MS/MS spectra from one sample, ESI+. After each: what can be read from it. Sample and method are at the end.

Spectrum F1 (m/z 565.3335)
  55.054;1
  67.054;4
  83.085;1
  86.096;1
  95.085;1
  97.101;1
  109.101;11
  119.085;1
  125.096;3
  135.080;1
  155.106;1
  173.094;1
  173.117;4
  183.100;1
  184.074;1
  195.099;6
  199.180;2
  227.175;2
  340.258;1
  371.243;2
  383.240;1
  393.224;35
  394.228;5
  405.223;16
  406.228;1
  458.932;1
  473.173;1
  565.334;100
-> By mass alone: 173.117 C9H17O3+, 125.096 C8H13O+, 109.101 C8H13+, 67.054 C5H7+. Retention time: 6.6 min.

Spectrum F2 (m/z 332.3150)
  56.050;4 (C3H6N+)
  57.070;3 (C4H9+)
  58.065;4 (C3H8N+)
  71.085;2 (C5H11+)
  74.060;8 (C3H8NO+)
  81.070;1 (C6H9+)
  84.044;2 (C4H6NO+)
  88.075;5 (C4H10NO+)
  102.055;3 (C4H8NO2+)
  107.085;2 (C8H11+)
  118.086;3 (C5H12NO2+)
  122.081;8 (C4H12NO3+)
  133.101;1 (C10H13+)
  144.065;2
  147.116;2 (C11H15+)
  149.060;1
  152.034;5
  161.133;1 (C12H17+)
  163.148;13 (C12H19+)
  170.044;4
  188.055;11
  189.127;2
  284.294;28 (C18H38NO+)
  285.297;3
  304.190;8
  314.175;3
  314.305;3 (C19H40NO2+)
  332.315;100 (C19H42NO3+ (precursor))
-> Ion formula probably C19H42NO3+. Estimated probability 0.70. Retention time: 6.3 min.

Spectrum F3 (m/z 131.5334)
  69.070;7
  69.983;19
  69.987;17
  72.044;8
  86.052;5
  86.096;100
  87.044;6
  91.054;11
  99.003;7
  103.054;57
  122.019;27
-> No annotation. Retention time: 5.9 min.

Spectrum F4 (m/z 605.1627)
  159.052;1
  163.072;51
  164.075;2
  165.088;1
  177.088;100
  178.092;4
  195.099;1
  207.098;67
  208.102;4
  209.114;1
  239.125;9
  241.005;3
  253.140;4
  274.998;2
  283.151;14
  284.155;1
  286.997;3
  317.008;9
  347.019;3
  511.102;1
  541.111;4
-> Ion formula probably C32H29O12+. A better scan would help confirm this. Some main peaks are unassigned, so the spectrum may be mixed. Retention time: 5.1 min.

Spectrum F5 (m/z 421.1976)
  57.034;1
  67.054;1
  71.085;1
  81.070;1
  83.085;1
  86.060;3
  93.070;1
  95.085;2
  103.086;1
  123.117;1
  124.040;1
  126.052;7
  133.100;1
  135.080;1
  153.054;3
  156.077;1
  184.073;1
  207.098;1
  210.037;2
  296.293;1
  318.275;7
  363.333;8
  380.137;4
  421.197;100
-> Ion formula C24H30NaO5+; adduct and structure open. Another ion of the same compound would help confirm this. Retention time: 6.4 min.

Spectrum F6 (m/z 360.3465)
  57.070;2 (C4H9+)
  70.065;1
  81.070;1
  88.075;6 (C4H10NO+)
  95.086;1
  102.091;4 (C5H12NO+)
  121.101;1
  123.044;1
  123.116;1
  177.088;1
  187.148;1
  213.075;2
  272.081;1
  273.083;2
  278.050;1
  296.098;1
  298.310;35 (C19H40NO+)
  299.313;5
  320.255;1
  324.307;1
  342.336;2 (C21H44NO2+)
  360.346;100 (C21H46NO3+ (precursor))
-> Ion C21H46NO3+, likely [M+H]+ of C21H45NO3; structure open. Estimated probability 0.85. Retention time: 6.3 min.
Candidates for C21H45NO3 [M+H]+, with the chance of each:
  21% CCCCCCCCCCCCCCCN(CCO)CCOCCO (in silico)
  79% not listed

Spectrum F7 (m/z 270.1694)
  55.054;29 (C4H7+)
  57.070;52 (C4H9+)
  67.054;31 (C5H7+)
  69.070;51 (C5H9+)
  81.070;65 (C6H9+)
  83.085;53 (C6H11+)
  93.070;32 (C7H9+)
  95.085;75 (C7H11+)
  97.101;39 (C7H13+)
  107.085;31 (C8H11+)
  109.101;39 (C8H13+)
  111.117;24 (C8H15+)
  119.085;34 (C9H11+)
  121.101;36 (C9H13+)
  123.044;54 (C7H7O2+)
  123.116;21 (C9H15+)
  133.101;38 (C10H13+)
  135.117;33 (C10H15+)
  147.116;28 (C11H15+)
  149.132;26 (C11H17+)
  163.072;42
  165.066;24
  165.088;96
  176.070;67
  177.088;41
  195.099;33
  217.195;23
  252.101;100
-> Ion C14H24NO4+, likely [M+NH4]+ of C14H20O4; structure open. Estimated probability 0.91. Retention time: 4.7 min.

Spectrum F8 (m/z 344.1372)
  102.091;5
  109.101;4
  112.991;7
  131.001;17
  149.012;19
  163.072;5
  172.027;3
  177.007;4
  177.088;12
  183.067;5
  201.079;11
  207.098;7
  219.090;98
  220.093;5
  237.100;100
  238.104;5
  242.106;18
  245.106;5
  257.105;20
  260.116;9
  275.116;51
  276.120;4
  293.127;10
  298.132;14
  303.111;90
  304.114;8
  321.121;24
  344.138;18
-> Reads as metal adduct ion. Estimated probability 0.73. Retention time: 4.7 min.

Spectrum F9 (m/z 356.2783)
  60.045;16 (C2H6NO+)
  67.054;6 (C5H7+)
  69.070;4 (C5H9+)
  69.949;3
  81.070;14 (C6H9+)
  83.085;3 (C6H11+)
  86.096;21 (C5H12N+)
  93.070;3 (C7H9+)
  95.085;18 (C7H11+)
  107.085;3 (C8H11+)
  109.101;8 (C8H13+)
  121.101;4 (C9H13+)
  123.117;5 (C9H15+)
  132.102;10 (C6H14NO2+)
  133.101;4 (C10H13+)
  135.116;4 (C10H15+)
  147.116;3 (C11H15+)
  149.132;3 (C11H17+)
  158.153;3 (C9H20NO+)
  198.149;3 (C11H20NO2+)
  253.997;7
  272.009;4
  279.231;3 (C18H31O2+)
  296.258;7 (C18H34NO2+)
  314.268;11 (C18H36NO3+)
  328.071;8
  341.986;3
  356.279;100 (C20H38NO4+ (precursor))
-> Ion formula probably C20H38NO4+. Estimated probability 0.63. Retention time: 5.5 min.

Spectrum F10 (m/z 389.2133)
  89.060;2
  133.086;1
  135.080;3
  177.088;100 (C7H9N6+)
  178.092;4
  179.106;1
  193.119;1
  207.098;62 (C8H11N6O+)
  208.102;3
  225.109;1
  253.140;5 (C10H17N6O2+)
  283.151;14 (C11H19N6O3+)
  284.154;1
  329.193;2
-> Ion C15H29N6O6+, likely [M+H]+ of C15H28N6O6; structure open. Estimated probability 0.88. Retention time: 4.5 min.
Candidates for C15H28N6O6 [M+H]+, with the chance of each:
  10% COCN(COC)c1nc(N(COC)COC)nc(N2COC(C)OC2)n1
  3% COCN(COC)c1nc(N(COC)COC)nc(N(COC)C(C)=O)n1 (in silico)
  87% not listed

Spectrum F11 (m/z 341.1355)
  57.070;2 (C4H9+)
  62.060;2
  67.054;2 (C5H7+)
  69.070;2 (C5H9+)
  71.086;4 (C5H11+)
  81.070;8 (C6H9+)
  83.085;5 (C6H11+)
  95.085;9 (C7H11+)
  97.101;6 (C7H13+)
  99.080;2 (C6H11O+)
  109.101;4 (C8H13+)
  121.031;2
  121.101;2 (C9H13+)
  123.116;2 (C9H15+)
  125.096;4 (C8H13O+)
  145.101;2 (C11H13+)
  181.122;4 (C11H17O2+)
  193.049;2 (C10H9O4+)
  211.059;2 (C10H11O5+)
  252.159;4
  277.085;4
  278.049;5
  279.233;4
  296.256;2
  298.275;5
  319.076;2
  322.275;2
  341.135;100 (C18H22NaO5+ (precursor))
-> Ion formula probably C18H22NaO5+. Estimated probability 0.59. Retention time: 6.3 min.

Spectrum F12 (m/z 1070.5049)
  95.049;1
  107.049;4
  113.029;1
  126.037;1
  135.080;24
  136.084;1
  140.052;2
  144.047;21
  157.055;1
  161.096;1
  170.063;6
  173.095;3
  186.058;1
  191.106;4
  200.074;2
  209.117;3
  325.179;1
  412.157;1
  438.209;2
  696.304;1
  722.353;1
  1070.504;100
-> By mass alone: 135.080 C9H11O+, 107.049 C7H7O+. Retention time: 6.5 min.

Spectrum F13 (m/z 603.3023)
  69.956;2
  94.065;3
  116.047;8 (C6H7NNa+)
  159.053;100 (C7H8N2NaO+)
  160.056;3
  163.072;3
  177.088;4
  207.099;1
  296.158;3
  301.188;4
  364.184;1
  409.242;2
  414.271;5
  415.274;2
  461.272;2
  467.239;57 (C26H36NaO6+)
  468.242;8
  481.253;1
  485.307;3
  486.310;1
  503.318;2
  504.278;1
  530.329;3
  531.317;2
  574.356;8
  575.356;3
-> Ion formula probably C33H44N2NaO7+. Another ion of the same compound would help confirm this. Estimated probability 0.73. Retention time: 5.1 min.

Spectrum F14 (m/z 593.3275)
  67.054;4 (C5H7+)
  81.070;1
  83.085;1
  97.101;2 (C7H13+)
  109.101;9 (C8H13+)
  114.054;1
  119.085;2 (C9H11+)
  125.096;3 (C8H13O+)
  135.081;1
  173.117;3 (C9H17O3+)
  177.088;1
  189.112;3 (C9H17O4+)
  194.117;2
  195.099;14 (C9H16NaO3+)
  211.093;4 (C9H16NaO4+)
  227.127;6 (C12H19O4+)
  249.108;1
  337.237;1 (C20H33O4+)
  383.243;3 (C21H35O6+)
  399.237;2 (C21H35O7+)
  405.224;18 (C21H34NaO6+)
  406.228;2
  421.218;23 (C21H34NaO7+)
  422.221;3
  453.308;1
  593.328;100 (C30H50NaO10+ (precursor))
-> Ion formula probably C30H50NaO10+. Retention time: 6.6 min.

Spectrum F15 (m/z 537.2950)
  57.070;1
  75.044;4 (C3H7O2+)
  106.029;1
  107.049;2 (C7H7O+)
  123.055;21 (C6H7N2O+)
  131.106;3 (C7H15O2+)
  135.080;26 (C9H11O+)
  136.063;4 (C7H8N2O+•)
  136.084;1
  149.096;3 (C10H13O+)
  161.096;1
  167.057;1
  173.096;1 (C12H13O+)
  179.081;4 (C9H11N2O2+)
  180.088;1
  184.073;1
  191.106;3 (C12H15O2+)
  265.179;3 (C16H25O3+)
  537.295;100 (C31H41N2O6+ (precursor))
-> Ion formula probably C31H41N2O6+. Estimated probability 0.58. Retention time: 5.1 min.

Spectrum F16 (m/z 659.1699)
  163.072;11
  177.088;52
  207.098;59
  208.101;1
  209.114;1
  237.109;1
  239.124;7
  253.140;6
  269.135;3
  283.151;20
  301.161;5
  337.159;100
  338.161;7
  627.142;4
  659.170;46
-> Candidate ion formulas, none certain: C26H37NaO16P+ 0.63. The first would be C26H37O16P as [M+Na]+. Under C26H37NaO16P+: fragment formulas: 627.142 C25H33NaO15P+, 337.159 C25H21O+, 301.161 C13H26NaO6+, 283.151 C13H24NaO5+, 253.140 C12H22NaO4+, 239.124 C11H20NaO4+, 207.098 C10H16NaO3+, 177.088 C9H14NaO2+, 163.072 C8H12NaO2+. Retention time: 5.0 min.

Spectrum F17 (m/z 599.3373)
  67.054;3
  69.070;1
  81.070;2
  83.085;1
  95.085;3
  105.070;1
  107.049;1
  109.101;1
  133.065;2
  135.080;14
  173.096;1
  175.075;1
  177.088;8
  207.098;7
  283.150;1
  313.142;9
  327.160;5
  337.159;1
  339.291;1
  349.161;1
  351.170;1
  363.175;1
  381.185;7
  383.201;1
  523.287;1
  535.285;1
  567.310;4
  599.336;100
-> By mass alone: 135.080 C9H11O+, 109.101 C8H13+, 107.049 C7H7O+, 95.085 C7H11+, 81.070 C6H9+, 69.070 C5H9+, 67.054 C5H7+. Retention time: 6.4 min.

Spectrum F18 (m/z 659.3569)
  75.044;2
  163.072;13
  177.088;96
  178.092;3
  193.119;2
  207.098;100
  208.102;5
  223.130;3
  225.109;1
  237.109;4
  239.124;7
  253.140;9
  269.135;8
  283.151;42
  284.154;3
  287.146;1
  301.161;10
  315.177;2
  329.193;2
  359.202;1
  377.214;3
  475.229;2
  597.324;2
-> Candidate ion formulas, none certain: C35H56NaO8S+ 0.18. Retention time: 4.9 min.

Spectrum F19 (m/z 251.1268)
  59.049;13 (C3H7O+)
  70.065;5
  81.070;4 (C6H9+)
  93.070;4
  95.085;6 (C7H11+)
  107.086;6 (C8H11+)
  109.101;5 (C8H13+)
  111.080;23 (C7H11O+)
  121.101;5 (C9H13+)
  123.080;5 (C8H11O+)
  123.091;13
  130.065;10
  133.101;5 (C10H13+)
  141.054;96 (C7H9O3+)
  142.057;4
  147.117;6 (C11H15+)
  175.111;8 (C12H15O+)
  177.091;13 (C11H13O2+)
  189.127;4 (C13H17O+)
  191.070;11 (C11H11O3+)
  205.085;4 (C12H13O3+)
  210.075;8
  211.144;8
  219.101;4 (C13H15O3+)
  233.080;10
  233.116;5 (C14H17O3+)
  233.152;9
  251.127;100 (C14H19O4+ (precursor))
-> Ion C14H19O4+, likely [M+H]+ of C14H18O4; structure open. Estimated probability 0.85. Retention time: 4.9 min.

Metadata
Acquired on: Q Exactive
Sample metadata: run type: medium control; method: C18 reverse phase, positive ESI, Q Exactive; time: 3 weeks; extract: ethyl acetate; material: fungal culture extract
Project: Chemical and Genetic Fungal Diversity
Tags: LCMS, ALTERNARIA
